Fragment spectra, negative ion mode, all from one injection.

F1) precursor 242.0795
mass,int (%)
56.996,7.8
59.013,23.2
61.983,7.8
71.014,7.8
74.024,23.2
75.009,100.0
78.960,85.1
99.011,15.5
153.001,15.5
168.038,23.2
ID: Likely formula C7H18NO6P ([M-H]-, ion C7H17NO6P-). Likely class: Organic phosphoric acids and derivatives. A better scan would help confirm this. tR 357 s.
Peaks:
  59.013 C2H3O2-
  71.014 C3H3O2-
  74.024 C2H4NO2-
  75.009 C2H3O3-
  78.960 O3P-
Ranked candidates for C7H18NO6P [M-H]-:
  0.30 CN(C)CCOP(=O)(O)OCC(O)CO
  0.70 other

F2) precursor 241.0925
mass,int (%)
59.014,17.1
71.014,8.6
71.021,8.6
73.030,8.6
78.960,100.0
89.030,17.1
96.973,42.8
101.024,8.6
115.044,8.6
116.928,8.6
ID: By mass alone: 101.024 C4H5O3-, 73.030 C3H5O2-, 71.014 C3H3O2-, 59.014 C2H3O2-. Formula: undetermined. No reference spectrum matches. The spectrum may be mixed. tR 351 s.

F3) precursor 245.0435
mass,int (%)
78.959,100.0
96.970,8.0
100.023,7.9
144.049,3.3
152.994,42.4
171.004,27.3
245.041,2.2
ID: Composition C6H14O8P-; not identified further. A better scan would help confirm this. tR 347 s.
Peaks:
  78.959 O3P-
  96.970 H2O4P-
  245.041 precursor

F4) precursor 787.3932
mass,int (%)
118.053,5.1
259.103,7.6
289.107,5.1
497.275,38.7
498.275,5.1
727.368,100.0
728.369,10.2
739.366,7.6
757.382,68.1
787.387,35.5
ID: Mass differences fit CH2O to 757.382, C2H4O2 to 727.368. Formula: undetermined. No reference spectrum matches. tR 357 s.

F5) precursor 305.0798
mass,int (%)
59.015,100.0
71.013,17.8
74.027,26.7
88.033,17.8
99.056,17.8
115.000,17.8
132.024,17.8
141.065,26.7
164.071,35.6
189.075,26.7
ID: By mass alone: 71.013 C3H3O2-, 59.015 C2H3O2-. Formula: undetermined. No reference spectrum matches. tR 347 s.

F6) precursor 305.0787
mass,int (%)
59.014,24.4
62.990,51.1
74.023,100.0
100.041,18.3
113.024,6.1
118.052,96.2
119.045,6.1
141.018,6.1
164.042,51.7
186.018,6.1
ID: By mass alone: 100.041 C4H6NO2-, 59.014 C2H3O2-. Formula: undetermined. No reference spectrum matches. tR 361 s.

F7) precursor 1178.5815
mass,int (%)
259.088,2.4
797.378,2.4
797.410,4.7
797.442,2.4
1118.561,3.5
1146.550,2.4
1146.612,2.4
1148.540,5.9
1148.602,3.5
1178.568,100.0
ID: Mass differences fit CH4O to 1146.550, C2H4O2 to 1118.561. Formula: undetermined. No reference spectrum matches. tR 356 s.

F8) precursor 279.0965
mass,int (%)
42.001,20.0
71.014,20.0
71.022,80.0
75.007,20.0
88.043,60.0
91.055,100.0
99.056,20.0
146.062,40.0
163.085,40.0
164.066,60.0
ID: By mass alone: 91.055 C7H7-, 71.014 C3H3O2-. Formula: undetermined. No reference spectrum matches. tR 356 s.

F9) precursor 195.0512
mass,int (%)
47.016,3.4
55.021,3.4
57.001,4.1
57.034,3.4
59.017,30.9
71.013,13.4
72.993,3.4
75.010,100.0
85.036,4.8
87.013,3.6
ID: Composition C6H11O7-; not identified further. A better scan would help confirm this. Much of the strong signal is not assigned to this ion. tR 358 s.

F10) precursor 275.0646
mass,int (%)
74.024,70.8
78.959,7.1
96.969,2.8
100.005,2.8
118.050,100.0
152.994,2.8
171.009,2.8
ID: By mass alone: 118.050 C4H8NO3-, 74.024 C2H4NO2-. Formula: undetermined. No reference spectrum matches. tR 351 s.

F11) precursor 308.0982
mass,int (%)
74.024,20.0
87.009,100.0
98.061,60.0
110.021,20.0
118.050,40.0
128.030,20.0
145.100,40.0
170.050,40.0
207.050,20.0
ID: [M-H]- of C11H19NO9; best candidate, uncertain: N-acetylneuraminate, CC(=O)NC1C(O)CC(O)(C(=O)O)OC1C(O)C(O)CO. tR 361 s.
Peaks:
  74.024 C2H4NO2-
  87.009 C3H3O3-
  98.061 C5H8NO-
  118.050 C4H8NO3-
  207.050 C7H11O7-
Ranked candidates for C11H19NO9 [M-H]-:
  0.61 N-acetylneuraminate, CC(=O)NC1C(O)CC(O)(C(=O)O)OC1C(O)C(O)CO
  0.15 Aceneuramic acid, CC(=O)NC(C(O)CC(=O)C(=O)O)C(O)C(O)C(O)CO
  0.24 other

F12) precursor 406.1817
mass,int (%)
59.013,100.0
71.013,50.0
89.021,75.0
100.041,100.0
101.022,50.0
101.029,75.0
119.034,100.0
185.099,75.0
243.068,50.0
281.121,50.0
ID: By mass alone: 100.041 C4H6NO2-, 71.013 C3H3O2-, 59.013 C2H3O2-. Formula: undetermined. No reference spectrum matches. tR 353 s.

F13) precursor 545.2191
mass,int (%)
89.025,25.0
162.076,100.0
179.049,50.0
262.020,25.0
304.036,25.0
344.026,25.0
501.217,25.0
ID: By mass alone: 89.025 C3H5O3-. Formula: undetermined. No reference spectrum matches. The spectrum may be mixed. tR 359 s.

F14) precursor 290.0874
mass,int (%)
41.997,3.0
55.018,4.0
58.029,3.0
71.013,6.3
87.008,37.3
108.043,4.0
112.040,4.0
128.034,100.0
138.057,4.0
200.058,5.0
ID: Likely formula C11H17NO8 ([M-H]-, ion C11H16NO8-). tR 353 s.
Peaks:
  55.018 C3H3O-
  71.013 C3H3O2-
  87.008 C3H3O3-
  112.040 C5H6NO2-
  128.034 C5H6NO3-
  138.057 C7H8NO2-
  200.058 C8H10NO5- loss of C3H6O3

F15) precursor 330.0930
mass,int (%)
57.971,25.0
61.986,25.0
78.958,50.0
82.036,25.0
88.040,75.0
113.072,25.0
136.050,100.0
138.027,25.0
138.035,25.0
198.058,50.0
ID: Best ion formula, uncertain: C10H15F3N3O6-. This ion alone may not settle the call. The spectrum may be mixed. tR 361 s.
Peaks:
  88.040 C3H6NO2-
  113.072 C5H9N2O-
  138.027 C3H3F3N3-

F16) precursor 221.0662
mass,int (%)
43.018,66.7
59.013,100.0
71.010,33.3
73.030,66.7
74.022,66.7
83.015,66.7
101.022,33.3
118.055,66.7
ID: Best ion formula, uncertain: C8H13O7-. tR 358 s.

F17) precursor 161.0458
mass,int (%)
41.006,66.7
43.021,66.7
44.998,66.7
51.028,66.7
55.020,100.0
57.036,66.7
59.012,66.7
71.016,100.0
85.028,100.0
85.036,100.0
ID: Composition C6H9O5-; not identified further. Much of the strong signal is not assigned to this ion. tR 346 s.

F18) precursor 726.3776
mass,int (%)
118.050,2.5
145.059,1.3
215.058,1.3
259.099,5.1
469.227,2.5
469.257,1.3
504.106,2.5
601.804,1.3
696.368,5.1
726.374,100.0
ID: Mass differences fit CH2O to 696.368. By mass alone: 118.050 C4H8NO3-. Tentative formulas, best first: C47H52NO6- (score 0.16, explains 47%). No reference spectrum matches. tR 352 s.

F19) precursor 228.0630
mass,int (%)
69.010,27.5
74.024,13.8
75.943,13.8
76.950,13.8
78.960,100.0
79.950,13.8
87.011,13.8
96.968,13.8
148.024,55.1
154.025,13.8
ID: By mass alone: 74.024 C2H4NO2-, 69.010 C2HN2O-. Tentative formulas, best first: C6H15NO6P- (score 0.28, explains 65%). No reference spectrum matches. tR 360 s.

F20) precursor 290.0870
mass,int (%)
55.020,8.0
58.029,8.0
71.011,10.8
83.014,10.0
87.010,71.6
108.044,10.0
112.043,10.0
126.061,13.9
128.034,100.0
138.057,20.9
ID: Likely formula C11H17NO8 ([M-H]-, ion C11H16NO8-). tR 351 s.
Peaks:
  55.020 C3H3O-
  58.029 C2H4NO-
  83.014 C4H3O2-
  108.044 C6H6NO-
  128.034 C5H6NO3-
  138.057 C7H8NO2-

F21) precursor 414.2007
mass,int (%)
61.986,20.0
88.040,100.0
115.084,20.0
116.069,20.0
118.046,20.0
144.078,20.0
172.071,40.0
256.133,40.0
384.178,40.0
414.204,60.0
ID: By mass alone: 172.071 C6H10N3O3-, 88.040 C3H6NO2-. Formula: undetermined. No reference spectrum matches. tR 355 s.

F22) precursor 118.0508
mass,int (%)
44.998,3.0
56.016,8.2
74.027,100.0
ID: Composition C4H8NO3-; not identified further. A better scan would help confirm this. Much of the strong signal is not assigned to this ion. tR 348 s.

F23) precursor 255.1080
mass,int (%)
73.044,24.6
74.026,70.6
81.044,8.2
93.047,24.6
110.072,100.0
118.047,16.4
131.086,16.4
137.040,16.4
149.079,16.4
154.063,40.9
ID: [M-H]- of C10H16N4O4; a weak lead is Thr-His, CC(O)C(N)C(=O)NC(Cc1cnc[nH]1)C(=O)O or something close to it. tR 355 s.
Peaks:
  74.026 C2H4NO2-
  93.047 C5H5N2-
  110.072 C5H8N3-
  154.063 C6H8N3O2-
Ranked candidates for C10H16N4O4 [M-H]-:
  0.54 Thr-His, CC(O)C(N)C(=O)NC(Cc1cnc[nH]1)C(=O)O
  0.46 other

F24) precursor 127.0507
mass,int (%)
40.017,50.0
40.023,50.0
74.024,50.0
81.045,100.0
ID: Best ion formula, uncertain: C5H7N2O2-. tR 347 s.
Peaks:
  74.024 C2H4NO2- loss of C3H3N
  81.045 C4H5N2- loss of CH2O2

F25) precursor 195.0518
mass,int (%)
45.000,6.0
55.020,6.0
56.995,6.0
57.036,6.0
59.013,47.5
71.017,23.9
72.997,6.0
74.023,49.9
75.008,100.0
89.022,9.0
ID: [M-H]- of C6H12O7; a weak lead is Gluconic acid, O=C(O)C(O)C(O)C(O)C(O)CO or something close to it. Likely class: Organooxygen compounds. tR 352 s.
Peaks:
  55.020 C3H3O-
  57.036 C3H5O-
  59.013 C2H3O2-
  75.008 C2H3O3-
Ranked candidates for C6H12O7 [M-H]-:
  0.57 Gluconic acid, O=C(O)C(O)C(O)C(O)C(O)CO
  0.04 2,3,4,4,6-pentahydroxyhexanoic acid, O=C(O)C(O)C(O)C(O)(O)CCO
  0.04 2,2,3,4,5,6-hexahydroxyhexanal, O=CC(O)(O)C(O)C(O)C(O)CO
  0.04 [O-][O+]=CC(O)C(O)C(O)C(O)CO
  0.31 other

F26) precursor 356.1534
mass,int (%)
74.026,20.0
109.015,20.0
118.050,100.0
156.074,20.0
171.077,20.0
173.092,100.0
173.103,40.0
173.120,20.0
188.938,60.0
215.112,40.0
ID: By mass alone: 173.103 C6H13N4O2-, 118.050 C4H8NO3-, 74.026 C2H4NO2-. Formula: undetermined. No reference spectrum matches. tR 358 s.

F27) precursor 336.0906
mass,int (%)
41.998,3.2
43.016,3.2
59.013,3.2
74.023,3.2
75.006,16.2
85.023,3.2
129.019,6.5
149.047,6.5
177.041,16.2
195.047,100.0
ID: Composition C12H18NO10-; not identified further. This ion alone may not settle the call. Much of the strong signal is not assigned to this ion. tR 361 s.

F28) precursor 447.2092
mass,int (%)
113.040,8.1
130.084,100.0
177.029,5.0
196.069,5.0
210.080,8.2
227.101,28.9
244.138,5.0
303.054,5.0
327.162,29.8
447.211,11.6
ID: Likely formula C18H32N4O9 ([M-H]-, ion C18H31N4O9-). tR 352 s.

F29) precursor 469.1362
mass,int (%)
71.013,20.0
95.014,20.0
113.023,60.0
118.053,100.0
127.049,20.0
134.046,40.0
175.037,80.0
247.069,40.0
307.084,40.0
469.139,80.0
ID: Mass differences fit C6H10O5 to 307.084. By mass alone: 95.014 C5H3O2-, 71.013 C3H3O2-. Tentative formulas, best first: C22H21N4O8- (score 0.12, explains 90%). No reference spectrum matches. tR 346 s.

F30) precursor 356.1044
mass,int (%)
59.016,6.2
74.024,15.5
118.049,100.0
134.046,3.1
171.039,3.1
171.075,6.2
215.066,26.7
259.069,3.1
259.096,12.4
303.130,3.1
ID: By mass alone: 74.024 C2H4NO2-. Formula: undetermined. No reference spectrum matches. tR 352 s.

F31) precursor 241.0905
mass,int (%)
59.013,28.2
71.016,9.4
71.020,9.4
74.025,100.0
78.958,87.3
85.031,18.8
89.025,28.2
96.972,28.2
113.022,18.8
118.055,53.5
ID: By mass alone: 89.025 C3H5O3-, 85.031 C4H5O2-, 74.025 C2H4NO2-, 59.013 C2H3O2-. Formula: undetermined. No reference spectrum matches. tR 350 s.

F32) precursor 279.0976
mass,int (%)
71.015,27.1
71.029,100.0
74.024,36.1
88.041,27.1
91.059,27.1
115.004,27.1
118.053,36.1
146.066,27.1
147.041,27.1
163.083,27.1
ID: Composition C13H15N2O5-; not identified further. Likely class: Carboxylic acids and derivatives. tR 351 s.
Peaks:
  71.015 C3H3O2-
  74.024 C2H4NO2-
  88.041 C3H6NO2-
  115.004 C4H3O4-
  147.041 C4H7N2O4-

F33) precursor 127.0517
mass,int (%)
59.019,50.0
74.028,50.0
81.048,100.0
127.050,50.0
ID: Best ion formula, uncertain: C5H7N2O2-. A better scan would help confirm this. tR 347 s.

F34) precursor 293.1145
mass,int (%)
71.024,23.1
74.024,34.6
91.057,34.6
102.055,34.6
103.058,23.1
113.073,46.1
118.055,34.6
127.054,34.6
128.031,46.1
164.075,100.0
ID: Best ion formula, uncertain: C14H17N2O5-. tR 352 s.

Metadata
Source: Homo sapiens
MS platform: ABI Sciex 6600 TripleTOF
Sample: genotype: circLARP2 knockout; strain: PLC/PRF/5 (PLC) hepatocellular carcinoma cell line; material: Cultured cells; chromatography: HILIC; ACQUITY UPLC BEH Amide (100 x 2.1mm,1.7um)
Dataset: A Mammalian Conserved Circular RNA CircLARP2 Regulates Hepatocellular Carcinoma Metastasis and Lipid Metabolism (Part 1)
